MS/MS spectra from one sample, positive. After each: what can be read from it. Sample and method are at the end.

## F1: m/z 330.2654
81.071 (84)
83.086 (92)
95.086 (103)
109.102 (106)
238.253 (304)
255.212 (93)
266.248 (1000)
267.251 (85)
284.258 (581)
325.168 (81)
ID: Ion formula probably C18H36NO4+. Confidence 0.61. Retention 4.7 min.
Candidates for C18H35NO4 [M+H]+, with the chance of each: 2-aminooctadecanedioic acid, NC(CCCCCCCCCCCCCCCC(=O)O)C(=O)O, p=44%; CCCCCCCCCCCCNC(CCCC(=O)O)C(=O)O, p=3%; not listed, p=53%
Peak assignments: m/z 284.258 C17H34NO2+; m/z 266.248 C17H32NO+; m/z 238.253 C16H32N+; m/z 109.102 C8H13+; m/z 95.086 C7H11+; m/z 83.086 C6H11+; m/z 81.071 C6H9+

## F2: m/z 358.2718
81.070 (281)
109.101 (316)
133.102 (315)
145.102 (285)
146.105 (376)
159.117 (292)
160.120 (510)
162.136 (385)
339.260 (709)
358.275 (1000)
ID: By mass alone: 145.102 C11H13+, 133.102 C10H13+, 109.101 C8H13+, 81.070 C6H9+. Formula: undetermined. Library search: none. Retention 4.7 min.

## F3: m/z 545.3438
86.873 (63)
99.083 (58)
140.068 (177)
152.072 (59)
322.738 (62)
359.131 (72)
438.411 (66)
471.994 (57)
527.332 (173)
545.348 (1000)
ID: Ion formula probably C30H50NaO7+. A better scan would help confirm this. Retention 4.7 min.

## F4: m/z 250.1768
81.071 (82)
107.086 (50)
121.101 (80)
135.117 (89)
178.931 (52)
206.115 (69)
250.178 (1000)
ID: Ion formula probably C13H25NNaO2+. Another ion of the same compound would help confirm this. Confidence 0.60. Retention 4.7 min.
Peak assignments: m/z 250.178 C13H25NNaO2+ precursor; m/z 206.115 C10H17NNaO2+; m/z 135.117 C10H15+; m/z 121.101 C9H13+; m/z 107.086 C8H11+; m/z 81.071 C6H9+

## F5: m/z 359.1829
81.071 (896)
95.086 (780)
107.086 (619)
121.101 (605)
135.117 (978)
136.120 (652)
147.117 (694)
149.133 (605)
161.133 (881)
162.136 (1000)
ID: Ion C19H28NaO5+, likely [M+Na]+ of C19H28O5; structure open. A better scan would help confirm this. Confidence 0.72. Retention 5.0 min.
Peak assignments: m/z 161.133 C12H17+; m/z 149.133 C11H17+; m/z 147.117 C11H15+; m/z 135.117 C10H15+; m/z 121.101 C9H13+; m/z 107.086 C8H11+; m/z 95.086 C7H11+; m/z 81.071 C6H9+

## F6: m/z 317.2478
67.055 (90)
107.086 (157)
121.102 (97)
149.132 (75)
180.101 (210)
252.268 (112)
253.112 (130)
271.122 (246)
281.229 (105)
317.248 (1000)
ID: Ion formula C21H33O2+; adduct and structure open. A better scan would help confirm this. Retention 5.0 min.

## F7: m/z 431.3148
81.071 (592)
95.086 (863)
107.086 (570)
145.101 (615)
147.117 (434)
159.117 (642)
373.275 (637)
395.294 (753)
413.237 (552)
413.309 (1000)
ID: Ion formula C27H43O4+; adduct and structure open. Class: Steroids and steroid derivatives. Confidence 1.00. Retention 5.2 min.
Peak assignments: m/z 395.294 C27H39O2+; m/z 373.275 C24H37O3+; m/z 159.117 C12H15+; m/z 147.117 C11H15+; m/z 145.101 C11H13+; m/z 107.086 C8H11+; m/z 95.086 C7H11+; m/z 81.071 C6H9+

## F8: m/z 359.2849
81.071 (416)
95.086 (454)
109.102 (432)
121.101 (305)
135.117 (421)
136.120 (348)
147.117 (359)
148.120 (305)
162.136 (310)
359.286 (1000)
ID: By mass alone: 147.117 C11H15+, 135.117 C10H15+, 121.101 C9H13+, 109.102 C8H13+, 95.086 C7H11+, 81.071 C6H9+. Formula: undetermined. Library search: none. Retention 5.4 min.

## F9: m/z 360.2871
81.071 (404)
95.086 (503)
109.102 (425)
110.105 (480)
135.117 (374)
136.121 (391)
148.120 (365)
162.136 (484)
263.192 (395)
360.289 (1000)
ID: By mass alone: 135.117 C10H15+, 109.102 C8H13+, 95.086 C7H11+. Formula: undetermined. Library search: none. Retention 5.4 min.

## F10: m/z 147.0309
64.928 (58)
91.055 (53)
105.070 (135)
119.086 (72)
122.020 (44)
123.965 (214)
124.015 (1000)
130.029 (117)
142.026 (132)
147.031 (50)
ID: Formula: undetermined. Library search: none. Retention 5.6 min.

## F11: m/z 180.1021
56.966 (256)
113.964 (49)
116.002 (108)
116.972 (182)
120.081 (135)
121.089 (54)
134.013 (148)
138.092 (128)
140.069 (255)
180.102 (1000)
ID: Ion formula C10H14NO2+; adduct and structure open. Retention 5.6 min.

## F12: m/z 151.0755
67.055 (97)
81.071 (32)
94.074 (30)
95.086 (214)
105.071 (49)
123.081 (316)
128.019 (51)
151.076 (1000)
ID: Ion C9H11O2+, likely [M+H]+ of C9H10O2; structure open. Confidence 0.71. Retention 5.7 min.
Candidates for C9H10O2 [M+H]+, with the chance of each: 2-Ethyl-4-(2-furanyl)-2-propenal, CCC(C=O)=Cc1ccco1, p=12%; 2-methyl-3-(3-methylfuran-2-yl)prop-2-enal, CC(C=O)=Cc1occc1C, p=6%; not listed, p=82%
Peak assignments: m/z 151.076 C9H11O2+ precursor; m/z 123.081 C8H11O+; m/z 105.071 C8H9+; m/z 95.086 C7H11+; m/z 81.071 C6H9+; m/z 67.055 C5H7+

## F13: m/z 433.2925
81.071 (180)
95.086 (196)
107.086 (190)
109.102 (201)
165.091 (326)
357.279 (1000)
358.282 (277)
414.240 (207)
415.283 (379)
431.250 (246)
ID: Ion formula probably C24H42NaO5+. Another ion of the same compound would help confirm this. Confidence 0.75. Retention 5.7 min.
Peak assignments: m/z 415.283 C24H40NaO4+; m/z 357.279 C24H37O2+; m/z 165.091 C10H13O2+; m/z 109.102 C8H13+; m/z 107.086 C8H11+; m/z 95.086 C7H11+; m/z 81.071 C6H9+

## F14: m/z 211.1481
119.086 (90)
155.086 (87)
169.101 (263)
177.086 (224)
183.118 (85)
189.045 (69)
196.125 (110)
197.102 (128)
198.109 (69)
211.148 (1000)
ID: Ion formula C16H19+; adduct and structure open. A better scan would help confirm this. Confidence 0.98. Retention 5.8 min.
Peak assignments: m/z 211.148 C16H19+ precursor; m/z 196.125 C15H16+•; m/z 183.118 C14H15+; m/z 169.101 C13H13+; m/z 155.086 C12H11+; m/z 119.086 C9H11+

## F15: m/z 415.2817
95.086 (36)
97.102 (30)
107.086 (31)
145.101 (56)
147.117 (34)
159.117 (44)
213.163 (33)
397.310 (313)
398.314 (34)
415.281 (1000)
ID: Ion formula C24H40NaO4+; adduct and structure open. Retention 5.8 min.

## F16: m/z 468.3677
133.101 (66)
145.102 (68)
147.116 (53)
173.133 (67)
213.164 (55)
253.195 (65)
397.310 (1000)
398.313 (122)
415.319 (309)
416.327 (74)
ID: [M+NH4]+ of C27H46O5, probably trihydroxycholestanoic acid, CC(CCCC(C)C1CCC2C3C(O)CC4CC(O)CCC4(C)C3CC(O)C12C)C(=O)O. Confidence 0.75. Retention 5.8 min.
Candidates for C27H46O5 [M+NH4]+, with the chance of each: trihydroxycholestanoic acid, CC(CCCC(C)C1CCC2C3C(O)CC4CC(O)CCC4(C)C3CC(O)C12C)C(=O)O, p=75%; CC(CCCC(C)C1CC(O)C2C3C(O)CC4CC(O)CCC4(C)C3CCC12C)C(=O)O, p=3%; not listed, p=22%
Peak assignments: m/z 397.310 C27H41O2+; m/z 253.195 C19H25+; m/z 213.164 C16H21+; m/z 173.133 C13H17+; m/z 147.116 C11H15+; m/z 145.102 C11H13+; m/z 133.101 C10H13+

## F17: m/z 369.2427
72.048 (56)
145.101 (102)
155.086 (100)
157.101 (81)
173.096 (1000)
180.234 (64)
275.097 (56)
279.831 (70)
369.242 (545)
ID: Ion formula probably C24H33O3+. Confidence 0.60. Retention 5.9 min.
Peak assignments: m/z 369.242 C24H33O3+ precursor; m/z 173.096 C12H13O+; m/z 157.101 C12H13+; m/z 155.086 C12H11+; m/z 145.101 C11H13+

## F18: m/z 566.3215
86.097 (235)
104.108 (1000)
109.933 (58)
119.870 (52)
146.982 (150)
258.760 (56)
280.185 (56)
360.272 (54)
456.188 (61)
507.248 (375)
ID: A weak lead: LPC 20:4, C28H50NO7P, [M+Na]+. Confidence 0.54. Retention 6.1 min.
Peak assignments: m/z 507.248 C25H41NaO7P+; m/z 146.982 C2H5NaO4P+; m/z 104.108 C5H14NO+; m/z 86.097 C5H12N+

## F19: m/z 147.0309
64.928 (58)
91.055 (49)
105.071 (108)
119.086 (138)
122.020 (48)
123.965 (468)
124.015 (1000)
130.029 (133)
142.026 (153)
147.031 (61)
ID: Formula: undetermined. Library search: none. Retention 6.2 min.

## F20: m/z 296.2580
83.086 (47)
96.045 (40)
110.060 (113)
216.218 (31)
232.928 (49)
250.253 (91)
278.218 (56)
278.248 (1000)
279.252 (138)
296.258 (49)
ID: Ion C18H34NO2+, likely [M+H]+ of C18H33NO2; structure open. Confidence 0.83. Retention 6.7 min.
Peak assignments: m/z 296.258 C18H34NO2+ precursor; m/z 278.248 C18H32NO+; m/z 110.060 C6H8NO+; m/z 83.086 C6H11+

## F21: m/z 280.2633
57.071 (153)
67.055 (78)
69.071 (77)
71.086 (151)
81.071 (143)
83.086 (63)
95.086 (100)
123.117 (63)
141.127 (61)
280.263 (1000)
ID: A weak lead: FA 18:2 amide, C18H33NO, [M+H]+. Confidence 0.55. Retention 7.2 min.
Peak assignments: m/z 280.263 C18H34NO+ precursor; m/z 141.127 C9H17O+; m/z 123.117 C9H15+; m/z 95.086 C7H11+; m/z 83.086 C6H11+; m/z 81.071 C6H9+; m/z 71.086 C5H11+; m/z 69.071 C5H9+; m/z 67.055 C5H7+; m/z 57.071 C4H9+

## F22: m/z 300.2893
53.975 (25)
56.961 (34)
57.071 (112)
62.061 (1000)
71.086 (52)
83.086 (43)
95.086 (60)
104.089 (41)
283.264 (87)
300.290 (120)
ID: [M+H]+ of C18H37NO2; probably Palmitoylethanolamide, CCCCCCCCCCCCCCCC(=O)NCCO or a near isomer. Class: Organonitrogen compounds. Confidence 0.87. Retention 7.2 min.
Candidates for C18H37NO2 [M+H]+, with the chance of each: Palmitoylethanolamide, CCCCCCCCCCCCCCCC(=O)NCCO, p=87%; not listed, p=13%
Peak assignments: m/z 300.290 C18H38NO2+ precursor; m/z 283.264 C18H35O2+; m/z 95.086 C7H11+; m/z 83.086 C6H11+; m/z 71.086 C5H11+; m/z 62.061 C2H8NO+; m/z 57.071 C4H9+

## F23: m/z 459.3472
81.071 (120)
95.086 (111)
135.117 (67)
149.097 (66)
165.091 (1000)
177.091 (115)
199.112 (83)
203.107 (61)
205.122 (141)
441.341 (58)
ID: Ion C29H47O4+, likely [M+H]+ of C29H46O4; structure open. Confidence 0.82. Retention 7.8 min.
Candidates for C29H46O4 [M+H]+, with the chance of each: CC(=CCCC(C)CCCC(C)CCCC1(C)CCc2c(C)c(O)c(C)c(C)c2O1)C(=O)O (in silico), p=9%; Cc1c(C)c2c(c(C=O)c1O)CCC(C)(C(=O)CCC(C)CCCC(C)CCCC(C)C)O2, p=7%; Cc1c(C)c2c(c(C)c1OCCCCC(=O)O)CCC(C)(C=CCC(C)CCCC(C)C)O2, p=4%; not listed, p=80%
Peak assignments: m/z 205.122 C13H17O2+; m/z 203.107 C13H15O2+; m/z 199.112 C14H15O+; m/z 177.091 C11H13O2+; m/z 165.091 C10H13O2+; m/z 149.097 C10H13O+; m/z 135.117 C10H15+; m/z 95.086 C7H11+; m/z 81.071 C6H9+

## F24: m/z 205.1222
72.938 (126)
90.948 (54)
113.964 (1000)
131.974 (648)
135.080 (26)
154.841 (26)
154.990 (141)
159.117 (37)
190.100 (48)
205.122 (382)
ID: Likely inorganic or metal-containing ion. Confidence 0.80. Retention 8.2 min.

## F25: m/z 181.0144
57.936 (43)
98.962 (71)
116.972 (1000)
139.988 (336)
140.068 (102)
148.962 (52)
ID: Likely inorganic or metal-containing ion. Confidence 0.80. Retention 8.4 min.

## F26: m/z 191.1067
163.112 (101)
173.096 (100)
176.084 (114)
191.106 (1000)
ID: Ion C12H15O2+, likely [M+H]+ of C12H14O2; structure open. Confidence 0.75. Retention 8.4 min.
Candidates for C12H14O2 [M+H]+, with the chance of each: Precocene I, COc1ccc2c(c1)OC(C)(C)C=C2, p=8%; 2,3,6,7-tetramethyl-1-benzofuran-5-ol, Cc1oc2c(C)c(C)c(O)cc2c1C, p=4%; not listed, p=88%
Peak assignments: m/z 191.106 C12H15O2+ precursor; m/z 176.084 C11H12O2+•; m/z 173.096 C12H13O+; m/z 163.112 C11H15O+

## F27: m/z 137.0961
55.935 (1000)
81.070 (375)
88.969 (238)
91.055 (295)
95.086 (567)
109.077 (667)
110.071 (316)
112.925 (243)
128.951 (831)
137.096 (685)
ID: Ion C9H13O+, likely [M+H]+ of C9H12O; structure open. Retention 8.4 min.

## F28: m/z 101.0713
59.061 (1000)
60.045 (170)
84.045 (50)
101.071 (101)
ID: Ion C4H9N2O+, likely [M+H]+ of C4H8N2O; structure open. Confidence 0.82. Retention 11.8 min.
Candidates for C4H8N2O [M+H]+, with the chance of each: N-(1-aminoethylidene)acetamide, CC(=O)N=C(C)N, p=20%; N-(methyliminomethyl)acetamide, CN=CNC(C)=O, p=5%; not listed, p=75%
Peak assignments: m/z 101.071 C4H9N2O+ precursor; m/z 84.045 C4H6NO+; m/z 60.045 C2H6NO+; m/z 59.061 C2H7N2+

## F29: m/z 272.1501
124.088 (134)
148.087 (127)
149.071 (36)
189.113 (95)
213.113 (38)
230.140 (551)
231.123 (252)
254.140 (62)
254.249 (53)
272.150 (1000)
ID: Ion formula probably C14H18N5O+. Another ion of the same compound would help confirm this. Confidence 0.53. Retention 11.8 min.
Peak assignments: m/z 272.150 C14H18N5O+ precursor; m/z 254.140 C14H16N5+; m/z 230.140 C12H16N5+; m/z 213.113 C12H13N4+; m/z 149.071 C8H9N2O+; m/z 148.087 C8H10N3+; m/z 124.088 C6H10N3+

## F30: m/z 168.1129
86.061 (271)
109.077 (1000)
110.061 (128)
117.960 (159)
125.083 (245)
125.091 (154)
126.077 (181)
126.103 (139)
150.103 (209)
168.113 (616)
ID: Ion C8H14N3O+, likely [M+H]+ of C8H13N3O; structure open. Confidence 0.85. Retention 11.8 min.
Peak assignments: m/z 168.113 C8H14N3O+ precursor; m/z 150.103 C8H12N3+; m/z 126.103 C6H12N3+; m/z 110.061 C6H8NO+; m/z 109.077 C6H9N2+; m/z 86.061 C4H8NO+

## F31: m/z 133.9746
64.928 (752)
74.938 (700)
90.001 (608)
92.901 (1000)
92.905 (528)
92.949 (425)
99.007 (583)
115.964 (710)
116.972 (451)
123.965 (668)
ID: Likely inorganic or metal-containing ion. Confidence 0.80. Retention 12.0 min.

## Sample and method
Sample origin: Rattus norvegicus
MS platform: Q Exactive
Material: feces
Treatment: control diet
Time: time point 4
Method: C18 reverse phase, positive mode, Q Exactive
Latitude and longitude as deposited: 42.06 N, 87.67 W
Sleep: ad libitum
Extract: methanol-water methanol-water (1:1)
Strain: Sprague Dawley
Title: ONR Primary - Stool and Plasma
